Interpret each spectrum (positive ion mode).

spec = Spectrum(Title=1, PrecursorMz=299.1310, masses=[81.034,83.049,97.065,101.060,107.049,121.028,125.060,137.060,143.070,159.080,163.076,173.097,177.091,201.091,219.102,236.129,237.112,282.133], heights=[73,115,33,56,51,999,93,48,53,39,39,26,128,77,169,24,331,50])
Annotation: By mass alone: 125.060 C7H9O2+, 83.049 C5H7O+, 81.034 C5H5O+. Tentative formulas, best first: C15H23O4S+ 0.81. Top candidate: [M+H]+ of C15H22O4S. Retention 4.1 min.

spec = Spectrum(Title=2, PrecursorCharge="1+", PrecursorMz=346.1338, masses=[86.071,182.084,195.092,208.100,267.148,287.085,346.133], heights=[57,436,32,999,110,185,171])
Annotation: By mass alone: 86.071 C3H8N3+. Tentative formulas, best first: C24H16N3+ 0.73; C16H20N5O2S+ 0.27. Retention 4.1 min.

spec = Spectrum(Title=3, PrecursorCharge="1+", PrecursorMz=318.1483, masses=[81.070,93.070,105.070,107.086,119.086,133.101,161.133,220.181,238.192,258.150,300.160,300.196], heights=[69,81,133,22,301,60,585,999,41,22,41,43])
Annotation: By mass alone: 161.133 C12H17+, 119.086 C9H11+, 105.070 C8H9+. Tentative formulas, best first: C13H24N3O4S+ 0.73. Top candidate: [M+H]+ of C13H23N3O4S. Retention 4.1 min.

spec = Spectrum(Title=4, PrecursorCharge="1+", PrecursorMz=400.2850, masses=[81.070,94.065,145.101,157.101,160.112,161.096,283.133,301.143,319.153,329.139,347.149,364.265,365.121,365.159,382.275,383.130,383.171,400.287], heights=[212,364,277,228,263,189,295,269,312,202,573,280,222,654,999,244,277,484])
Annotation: Precursor loses H2O to 382.275, 2 H2O to 364.265. Tentative composition C25H38NO3+. Retention 4.2 min.

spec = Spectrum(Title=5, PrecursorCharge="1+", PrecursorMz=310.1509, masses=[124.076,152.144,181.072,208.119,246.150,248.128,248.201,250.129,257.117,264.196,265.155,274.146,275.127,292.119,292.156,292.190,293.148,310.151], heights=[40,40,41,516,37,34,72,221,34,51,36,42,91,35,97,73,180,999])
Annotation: Precursor loses C2H4O2 to 250.129. By mass alone: 152.144 C10H18N+, 124.076 C7H10NO+. Retention 4.2 min.

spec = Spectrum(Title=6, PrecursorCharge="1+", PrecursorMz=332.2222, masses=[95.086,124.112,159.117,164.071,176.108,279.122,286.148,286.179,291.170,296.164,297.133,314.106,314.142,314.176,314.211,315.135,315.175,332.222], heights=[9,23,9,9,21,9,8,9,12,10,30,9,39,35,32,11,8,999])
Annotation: Precursor loses H2O to 314.211, C2H6O to 286.179. Tentative composition C20H30NO3+. Retention 4.2 min.

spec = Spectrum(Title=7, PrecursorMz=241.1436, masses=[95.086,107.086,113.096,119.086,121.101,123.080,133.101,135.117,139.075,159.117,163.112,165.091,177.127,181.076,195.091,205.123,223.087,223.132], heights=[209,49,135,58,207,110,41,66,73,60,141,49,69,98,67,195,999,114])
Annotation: Precursor loses H2O to 223.132, 2 H2O to 205.123, C6H10O4 to 95.086. Likely formula C13H20O4 ([M+H]+, ion C13H21O4+). Retention 4.2 min.

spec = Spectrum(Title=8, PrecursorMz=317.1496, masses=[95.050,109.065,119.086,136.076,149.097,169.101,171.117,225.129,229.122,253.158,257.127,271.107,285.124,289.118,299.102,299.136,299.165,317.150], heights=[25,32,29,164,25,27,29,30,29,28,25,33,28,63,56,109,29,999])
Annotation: Precursor loses C2H4 to 289.118, CH4O to 285.124, C2H6O to 271.107, C2H4O2 to 257.127. Likely formula C17H20N2O4 ([M+H]+, ion C17H21N2O4+). Retention 4.3 min.

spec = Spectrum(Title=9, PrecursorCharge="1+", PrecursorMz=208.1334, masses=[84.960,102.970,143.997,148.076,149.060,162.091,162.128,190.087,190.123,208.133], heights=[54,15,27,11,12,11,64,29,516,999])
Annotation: Precursor loses H2O to 190.123, CH2O2 to 162.128. Composition C12H18NO2+; not identified further. A better scan would help confirm this. Retention 4.3 min.

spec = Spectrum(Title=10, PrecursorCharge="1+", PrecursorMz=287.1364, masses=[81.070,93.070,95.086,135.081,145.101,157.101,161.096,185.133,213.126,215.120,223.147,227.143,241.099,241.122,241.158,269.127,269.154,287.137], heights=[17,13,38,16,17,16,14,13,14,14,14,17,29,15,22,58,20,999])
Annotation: Precursor loses H2O to 269.127. Tentative composition C14H20N2NaO3+. Retention 4.3 min.
Candidates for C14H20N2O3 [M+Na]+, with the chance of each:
Vorinostat, O=C(CCCCCCC(=O)Nc1ccccc1)NO 0.24
something else 0.76

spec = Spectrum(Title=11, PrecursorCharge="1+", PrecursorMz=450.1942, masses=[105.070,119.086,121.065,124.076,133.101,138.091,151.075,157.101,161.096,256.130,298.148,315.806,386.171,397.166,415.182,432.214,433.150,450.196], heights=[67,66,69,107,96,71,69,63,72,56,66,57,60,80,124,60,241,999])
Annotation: By mass alone: 133.101 C10H13+, 124.076 C7H10NO+, 121.065 C8H9O+. Retention 4.3 min.

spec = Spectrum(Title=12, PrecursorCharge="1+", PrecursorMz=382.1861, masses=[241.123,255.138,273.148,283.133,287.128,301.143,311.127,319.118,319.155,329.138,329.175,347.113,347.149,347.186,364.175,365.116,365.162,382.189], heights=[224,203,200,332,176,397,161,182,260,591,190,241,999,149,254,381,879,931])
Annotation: Precursor loses H2O to 364.175, H2O + NH3 to 347.149. Retention 4.3 min.

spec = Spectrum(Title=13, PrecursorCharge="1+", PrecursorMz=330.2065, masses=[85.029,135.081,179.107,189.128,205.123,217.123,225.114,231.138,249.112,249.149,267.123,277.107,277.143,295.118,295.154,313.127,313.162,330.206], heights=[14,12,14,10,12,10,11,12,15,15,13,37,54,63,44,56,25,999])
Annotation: Tentative composition C20H28NO3+. Retention 4.3 min.

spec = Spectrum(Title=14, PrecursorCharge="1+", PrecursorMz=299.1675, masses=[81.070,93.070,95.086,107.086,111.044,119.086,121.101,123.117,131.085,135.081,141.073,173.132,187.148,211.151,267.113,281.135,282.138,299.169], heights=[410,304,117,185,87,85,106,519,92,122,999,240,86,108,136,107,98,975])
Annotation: Tentative composition C16H27O3S+. A better scan would help confirm this. Retention 4.3 min.

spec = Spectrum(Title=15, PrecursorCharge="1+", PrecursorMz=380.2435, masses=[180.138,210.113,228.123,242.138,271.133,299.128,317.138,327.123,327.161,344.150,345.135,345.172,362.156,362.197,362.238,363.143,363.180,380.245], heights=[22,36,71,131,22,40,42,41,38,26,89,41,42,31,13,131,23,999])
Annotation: Tentative composition C21H34NO5+. This ion alone may not settle the call. Retention 4.4 min.

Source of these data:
Source given for the study: environmental samples
MS platform: Q Exactive
Material: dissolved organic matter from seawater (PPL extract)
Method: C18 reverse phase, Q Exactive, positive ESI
Extract: solid phase extraction (PPL), methanol
Title: Lab ETNP 2017 and 2018
